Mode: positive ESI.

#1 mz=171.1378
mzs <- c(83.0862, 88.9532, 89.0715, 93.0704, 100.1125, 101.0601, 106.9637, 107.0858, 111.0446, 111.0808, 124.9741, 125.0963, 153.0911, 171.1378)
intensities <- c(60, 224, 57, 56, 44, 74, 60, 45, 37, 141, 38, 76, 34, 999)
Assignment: Ion C10H19O2+, likely [M+H]+ of C10H18O2; structure open. Estimated probability 0.94. Retention 512 s.
Annotated peaks: m/z 171.1378 C10H19O2+ precursor; m/z 125.0963 C8H13O+; m/z 111.0808 C7H11O+; m/z 107.0858 C8H11+; m/z 101.0601 C5H9O2+; m/z 93.0704 C7H9+; m/z 83.0862 C6H11+

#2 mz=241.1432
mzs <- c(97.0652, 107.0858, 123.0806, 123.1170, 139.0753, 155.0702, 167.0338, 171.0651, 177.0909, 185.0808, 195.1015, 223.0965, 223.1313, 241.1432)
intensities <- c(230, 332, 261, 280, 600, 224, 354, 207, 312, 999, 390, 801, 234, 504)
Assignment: Ion C13H21O4+, likely [M+H]+ of C13H20O4; structure open. Estimated probability 0.85. Retention 514 s.
Annotated peaks: m/z 241.1432 C13H21O4+ precursor; m/z 195.1015 C11H15O3+; m/z 185.0808 C9H13O4+; m/z 177.0909 C11H13O2+; m/z 171.0651 C8H11O4+; m/z 155.0702 C8H11O3+; m/z 139.0753 C8H11O2+; m/z 123.1170 C9H15+; m/z 107.0858 C8H11+; m/z 97.0652 C6H9O+

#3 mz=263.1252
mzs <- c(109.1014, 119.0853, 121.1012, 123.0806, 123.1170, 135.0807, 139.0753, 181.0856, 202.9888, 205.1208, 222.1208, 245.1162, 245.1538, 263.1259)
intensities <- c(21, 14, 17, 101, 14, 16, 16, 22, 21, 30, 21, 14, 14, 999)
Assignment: Ion C13H20NaO4+, likely [M+Na]+ of C13H20O4; structure open. Estimated probability 0.86. Retention 515 s.
Annotated peaks: m/z 263.1259 C13H20NaO4+ precursor; m/z 245.1162 C13H18NaO3+; m/z 205.1208 C11H18NaO2+; m/z 181.0856 C10H13O3+; m/z 139.0753 C8H11O2+; m/z 135.0807 C9H11O+; m/z 123.1170 C9H15+; m/z 119.0853 C9H11+; m/z 109.1014 C8H13+

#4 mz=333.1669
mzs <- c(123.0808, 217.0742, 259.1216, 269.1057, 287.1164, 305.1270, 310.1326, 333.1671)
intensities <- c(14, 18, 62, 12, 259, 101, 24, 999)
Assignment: Composition C17H26NaO5+; not identified further. Another ion of the same compound would help confirm this. Retention 515 s.

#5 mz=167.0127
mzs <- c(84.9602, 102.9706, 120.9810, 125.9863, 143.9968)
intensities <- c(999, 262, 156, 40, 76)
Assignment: Reads as inorganic or metal-containing ion. Estimated probability 0.80. Retention 518 s.

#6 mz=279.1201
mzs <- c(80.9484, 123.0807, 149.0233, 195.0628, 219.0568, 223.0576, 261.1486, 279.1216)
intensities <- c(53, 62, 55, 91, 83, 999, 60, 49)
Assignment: Ion C13H20NaO5+, likely [M+Na]+ of C13H20O5; structure open. Estimated probability 0.79. Retention 519 s.
Annotated peaks: m/z 279.1216 C13H20NaO5+ precursor; m/z 223.0576 C9H12NaO5+; m/z 195.0628 C8H12NaO4+; m/z 149.0233 C8H5O3+

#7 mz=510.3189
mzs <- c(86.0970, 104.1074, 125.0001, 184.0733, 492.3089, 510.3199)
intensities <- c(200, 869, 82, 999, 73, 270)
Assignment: Tentatively the lipid LPC 16:1;O (C24H48NO8P, [M+H]+). Estimated probability 0.95. Retention 519 s.
Annotated peaks: m/z 510.3199 C24H49NO8P+ precursor; m/z 492.3089 C24H47NO7P+; m/z 184.0733 C5H15NO4P+; m/z 125.0001 C2H6O4P+; m/z 104.1074 C5H14NO+; m/z 86.0970 C5H12N+

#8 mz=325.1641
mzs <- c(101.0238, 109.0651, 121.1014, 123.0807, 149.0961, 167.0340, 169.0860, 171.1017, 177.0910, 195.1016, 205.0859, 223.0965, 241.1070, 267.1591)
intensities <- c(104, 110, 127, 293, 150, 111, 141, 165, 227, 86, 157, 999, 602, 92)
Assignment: Ion C17H25O6+, likely [M+H]+ of C17H24O6; structure open. Estimated probability 0.71. Retention 521 s.
Annotated peaks: m/z 267.1591 C15H23O4+; m/z 241.1070 C12H17O5+; m/z 223.0965 C12H15O4+; m/z 205.0859 C12H13O3+; m/z 195.1016 C11H15O3+; m/z 177.0910 C11H13O2+; m/z 171.1017 C9H15O3+; m/z 169.0860 C9H13O3+; m/z 167.0340 C8H7O4+; m/z 149.0961 C10H13O+; m/z 109.0651 C7H9O+; m/z 101.0238 C4H5O3+

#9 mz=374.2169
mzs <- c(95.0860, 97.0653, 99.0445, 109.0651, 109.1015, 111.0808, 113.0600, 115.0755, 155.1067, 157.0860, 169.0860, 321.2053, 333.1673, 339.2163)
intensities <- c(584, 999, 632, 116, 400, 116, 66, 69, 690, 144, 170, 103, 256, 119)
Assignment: Ion C18H32NO7+, likely [M+NH4]+ of C18H28O7; structure open. Estimated probability 0.86. Retention 521 s.
Annotated peaks: m/z 169.0860 C9H13O3+; m/z 157.0860 C8H13O3+; m/z 155.1067 C9H15O2+; m/z 115.0755 C6H11O2+; m/z 113.0600 C6H9O2+; m/z 111.0808 C7H11O+; m/z 109.1015 C8H13+; m/z 109.0651 C7H9O+; m/z 99.0445 C5H7O2+; m/z 97.0653 C6H9O+; m/z 95.0860 C7H11+

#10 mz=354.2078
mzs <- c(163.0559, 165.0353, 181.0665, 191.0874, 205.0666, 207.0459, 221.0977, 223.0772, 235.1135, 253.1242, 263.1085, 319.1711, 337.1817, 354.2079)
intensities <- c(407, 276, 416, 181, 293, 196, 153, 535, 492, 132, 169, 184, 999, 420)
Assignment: Mass differences fit NH3 to 337.1817, H2O + NH3 to 319.1711. No formula scored well. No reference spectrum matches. Retention 523 s.

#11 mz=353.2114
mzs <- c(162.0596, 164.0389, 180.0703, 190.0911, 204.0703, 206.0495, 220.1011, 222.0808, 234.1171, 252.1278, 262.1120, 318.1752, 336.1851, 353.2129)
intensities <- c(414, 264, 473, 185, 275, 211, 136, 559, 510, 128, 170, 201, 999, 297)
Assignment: Likely calcium adduct ion: CaC17H33N2O3+. Estimated probability 0.57. Retention 524 s.

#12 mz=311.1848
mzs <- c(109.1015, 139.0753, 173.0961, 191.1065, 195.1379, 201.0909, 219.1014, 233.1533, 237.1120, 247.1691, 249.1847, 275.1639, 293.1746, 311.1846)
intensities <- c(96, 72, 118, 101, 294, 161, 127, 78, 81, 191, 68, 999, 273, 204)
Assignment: Ion C17H27O5+, likely [M+H]+ of C17H26O5; structure open. Retention 525 s.

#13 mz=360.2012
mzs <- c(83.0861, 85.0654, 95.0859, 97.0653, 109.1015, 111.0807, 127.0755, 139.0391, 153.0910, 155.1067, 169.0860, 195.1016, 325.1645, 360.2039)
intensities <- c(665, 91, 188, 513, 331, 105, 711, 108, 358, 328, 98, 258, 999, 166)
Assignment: Ion C17H30NO7+, likely [M+NH4]+ of C17H26O7; structure open. Estimated probability 0.84. Retention 525 s.
Annotated peaks: m/z 360.2039 C17H30NO7+ precursor; m/z 325.1645 C17H25O6+; m/z 195.1016 C11H15O3+; m/z 169.0860 C9H13O3+; m/z 155.1067 C9H15O2+; m/z 153.0910 C9H13O2+; m/z 139.0391 C7H7O3+; m/z 127.0755 C7H11O2+; m/z 111.0807 C7H11O+; m/z 109.1015 C8H13+; m/z 97.0653 C6H9O+; m/z 95.0859 C7H11+; m/z 85.0654 C5H9O+; m/z 83.0861 C6H11+

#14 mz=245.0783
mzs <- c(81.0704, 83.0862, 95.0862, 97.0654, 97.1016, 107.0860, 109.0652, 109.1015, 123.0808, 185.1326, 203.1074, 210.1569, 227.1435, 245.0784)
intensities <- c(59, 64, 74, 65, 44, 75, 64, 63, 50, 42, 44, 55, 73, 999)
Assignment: Ion formula probably C12H14NaO4+. Estimated probability 0.68. Retention 529 s.
Annotated peaks: m/z 245.0784 C12H14NaO4+ precursor; m/z 109.1015 C8H13+; m/z 109.0652 C7H9O+; m/z 107.0860 C8H11+; m/z 97.0654 C6H9O+; m/z 95.0862 C7H11+; m/z 83.0862 C6H11+; m/z 81.0704 C6H9+

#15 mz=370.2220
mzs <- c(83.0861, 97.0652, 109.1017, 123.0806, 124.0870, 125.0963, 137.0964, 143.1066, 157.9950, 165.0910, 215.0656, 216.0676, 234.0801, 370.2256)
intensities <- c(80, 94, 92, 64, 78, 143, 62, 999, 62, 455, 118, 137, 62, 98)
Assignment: Ion formula probably C19H32NO6+. Estimated probability 0.53. Retention 532 s.
Annotated peaks: m/z 370.2256 C19H32NO6+ precursor; m/z 165.0910 C10H13O2+; m/z 143.1066 C8H15O2+; m/z 125.0963 C8H13O+; m/z 109.1017 C8H13+; m/z 97.0652 C6H9O+; m/z 83.0861 C6H11+

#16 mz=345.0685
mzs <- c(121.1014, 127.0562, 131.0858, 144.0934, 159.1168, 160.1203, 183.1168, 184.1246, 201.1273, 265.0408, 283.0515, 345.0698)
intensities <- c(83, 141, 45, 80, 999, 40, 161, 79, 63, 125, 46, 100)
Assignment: No formula scored well. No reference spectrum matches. Retention 534 s.

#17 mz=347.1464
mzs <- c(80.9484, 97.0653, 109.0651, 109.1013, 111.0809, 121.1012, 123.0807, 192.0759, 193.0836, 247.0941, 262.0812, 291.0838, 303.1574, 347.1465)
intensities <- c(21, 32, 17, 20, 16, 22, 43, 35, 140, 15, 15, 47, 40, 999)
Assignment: Ion C17H24NaO6+, likely [M+Na]+ of C17H24O6; structure open. Estimated probability 0.90. Retention 539 s.
Annotated peaks: m/z 347.1465 C17H24NaO6+ precursor; m/z 303.1574 C16H24NaO4+; m/z 291.0838 C13H16NaO6+; m/z 262.0812 C12H15NaO5+•; m/z 247.0941 C12H16NaO4+; m/z 193.0836 C9H14NaO3+; m/z 111.0809 C7H11O+; m/z 109.1013 C8H13+; m/z 109.0651 C7H9O+; m/z 97.0653 C6H9O+

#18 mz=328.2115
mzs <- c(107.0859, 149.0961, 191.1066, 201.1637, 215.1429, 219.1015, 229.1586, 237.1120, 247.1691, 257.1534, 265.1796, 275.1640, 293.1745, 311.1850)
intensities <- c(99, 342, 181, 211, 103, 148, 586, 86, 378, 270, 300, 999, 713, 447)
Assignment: Ion C17H30NO5+, likely [M+NH4]+ of C17H26O5; structure open. Retention 541 s.

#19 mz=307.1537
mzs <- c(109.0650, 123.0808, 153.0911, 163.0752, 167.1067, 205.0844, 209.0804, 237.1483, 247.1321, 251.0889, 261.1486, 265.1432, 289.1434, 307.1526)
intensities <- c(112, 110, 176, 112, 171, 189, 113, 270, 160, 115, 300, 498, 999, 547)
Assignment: Mass differences fit H2O to 289.1434, C2H2O to 265.1432, CH2O2 to 261.1486. Small ions: 109.0650 C7H9O+. No formula scored well. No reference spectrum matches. Retention 541 s.

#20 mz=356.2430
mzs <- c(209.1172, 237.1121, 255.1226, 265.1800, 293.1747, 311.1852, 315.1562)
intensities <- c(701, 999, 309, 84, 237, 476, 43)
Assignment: Ion C19H34NO5+, likely [M+NH4]+ of C19H30O5; structure open. Estimated probability 0.86. Retention 546 s.
Annotated peaks: m/z 311.1852 C17H27O5+; m/z 293.1747 C17H25O4+; m/z 265.1800 C16H25O3+; m/z 255.1226 C13H19O5+; m/z 209.1172 C12H17O3+

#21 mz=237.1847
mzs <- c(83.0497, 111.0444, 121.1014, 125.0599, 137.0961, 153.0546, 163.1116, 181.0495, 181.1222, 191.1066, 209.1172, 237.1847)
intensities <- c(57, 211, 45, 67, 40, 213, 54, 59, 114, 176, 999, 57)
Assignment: Ion C15H25O2+, likely [M+H]+ of C15H24O2; structure open. Some main peaks are unassigned, so the spectrum may be mixed. Retention 548 s.

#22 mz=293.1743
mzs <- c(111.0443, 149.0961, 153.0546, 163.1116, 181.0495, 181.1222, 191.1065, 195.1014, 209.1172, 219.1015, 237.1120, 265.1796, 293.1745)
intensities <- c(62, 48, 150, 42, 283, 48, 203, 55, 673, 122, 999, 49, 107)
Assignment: Ion C17H25O4+, likely [M+H]+ of C17H24O4; structure open. Estimated probability 0.83. Retention 549 s.
Annotated peaks: m/z 293.1745 C17H25O4+ precursor; m/z 237.1120 C13H17O4+; m/z 219.1015 C13H15O3+; m/z 209.1172 C12H17O3+; m/z 195.1014 C11H15O3+; m/z 191.1065 C12H15O2+; m/z 181.1222 C11H17O2+; m/z 181.0495 C9H9O4+; m/z 163.1116 C11H15O+; m/z 153.0546 C8H9O3+; m/z 149.0961 C10H13O+; m/z 111.0443 C6H7O2+

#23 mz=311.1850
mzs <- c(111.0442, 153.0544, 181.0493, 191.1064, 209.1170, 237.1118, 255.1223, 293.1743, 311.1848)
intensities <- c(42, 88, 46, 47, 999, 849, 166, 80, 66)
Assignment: Ion C17H27O5+, likely [M+H]+ of C17H26O5; structure open. Retention 557 s.

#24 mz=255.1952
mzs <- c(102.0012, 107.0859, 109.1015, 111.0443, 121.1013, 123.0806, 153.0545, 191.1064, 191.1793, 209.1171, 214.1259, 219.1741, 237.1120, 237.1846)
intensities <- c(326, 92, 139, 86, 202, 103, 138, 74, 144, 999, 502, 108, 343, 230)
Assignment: Composition C15H27O3+; not identified further. Some main peaks are unassigned, so the spectrum may be mixed. Retention 560 s.

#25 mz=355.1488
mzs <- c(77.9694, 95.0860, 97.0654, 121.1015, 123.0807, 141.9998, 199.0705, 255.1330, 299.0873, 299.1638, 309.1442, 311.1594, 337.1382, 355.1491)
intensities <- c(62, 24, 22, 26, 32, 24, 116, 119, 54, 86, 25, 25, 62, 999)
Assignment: Mass differences fit CO2 to 311.1594, CH2O2 to 309.1442, C4H8 to 299.0873. Small ions: 97.0654 C6H9O+, 95.0860 C7H11+. No formula scored well. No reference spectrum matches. Retention 561 s.

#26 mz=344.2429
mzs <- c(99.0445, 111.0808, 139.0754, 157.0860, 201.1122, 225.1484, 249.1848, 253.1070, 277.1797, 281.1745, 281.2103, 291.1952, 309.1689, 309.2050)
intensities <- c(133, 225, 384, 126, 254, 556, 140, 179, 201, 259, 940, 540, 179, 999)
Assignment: Ion C18H34NO5+, likely [M+NH4]+ of C18H30O5; structure open. Retention 565 s.

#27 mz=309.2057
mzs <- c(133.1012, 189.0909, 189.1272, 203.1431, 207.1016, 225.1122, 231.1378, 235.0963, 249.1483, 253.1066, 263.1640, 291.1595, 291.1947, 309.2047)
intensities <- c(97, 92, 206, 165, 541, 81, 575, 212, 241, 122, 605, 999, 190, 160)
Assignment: Composition C18H29O4+; not identified further. Retention 565 s.

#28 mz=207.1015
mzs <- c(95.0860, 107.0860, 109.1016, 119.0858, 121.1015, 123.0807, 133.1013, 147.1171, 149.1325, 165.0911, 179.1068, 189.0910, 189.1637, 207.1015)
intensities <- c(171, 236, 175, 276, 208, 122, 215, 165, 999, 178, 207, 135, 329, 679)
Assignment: Composition C12H15O3+; not identified further. Estimated probability 1.00. Retention 569 s.
Annotated peaks: m/z 207.1015 C12H15O3+ precursor; m/z 189.0910 C12H13O2+; m/z 179.1068 C11H15O2+; m/z 165.0911 C10H13O2+; m/z 133.1013 C10H13+; m/z 119.0858 C9H11+; m/z 109.1016 C8H13+; m/z 107.0860 C8H11+; m/z 95.0860 C7H11+

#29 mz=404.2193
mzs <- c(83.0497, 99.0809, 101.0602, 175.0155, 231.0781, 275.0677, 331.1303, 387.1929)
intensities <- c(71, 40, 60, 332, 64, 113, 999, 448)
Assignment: Reads as metal adduct ion. Estimated probability 0.57. Retention 570 s.

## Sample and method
Acquired on: Q Exactive
Run type: blank
Method: positive mode
Project: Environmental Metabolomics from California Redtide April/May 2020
